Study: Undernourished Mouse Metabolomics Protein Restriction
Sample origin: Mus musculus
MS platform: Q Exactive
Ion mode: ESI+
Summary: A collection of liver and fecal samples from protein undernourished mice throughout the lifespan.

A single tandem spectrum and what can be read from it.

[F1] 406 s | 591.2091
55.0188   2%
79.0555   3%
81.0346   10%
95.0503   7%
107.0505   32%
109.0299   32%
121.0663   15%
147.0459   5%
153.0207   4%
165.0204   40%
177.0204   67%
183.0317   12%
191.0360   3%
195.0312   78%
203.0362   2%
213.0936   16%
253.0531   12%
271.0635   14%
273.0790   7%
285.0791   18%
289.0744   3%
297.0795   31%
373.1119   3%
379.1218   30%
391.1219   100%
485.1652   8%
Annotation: C36H31O8+; most likely C36H30O8 as [M+H]+. No structure assigned. This scan alone may not settle the call. Estimated probability 0.74.
Annotated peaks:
  81.0346 C5H5O+
  95.0503 C6H7O+
  107.0505 C7H7O+
  109.0299 C6H5O2+
  121.0663 C8H9O+
  147.0459 C9H7O2+
  177.0204 C9H5O4+
  195.0312 C9H7O5+
  213.0936 C14H13O2+
  271.0635 C15H11O5+
  273.0790 C15H13O5+
  285.0791 C16H13O5+
  297.0795 C17H13O5+
  379.1218 C22H19O6+
  391.1219 C23H19O6+
  485.1652 C29H25O7+
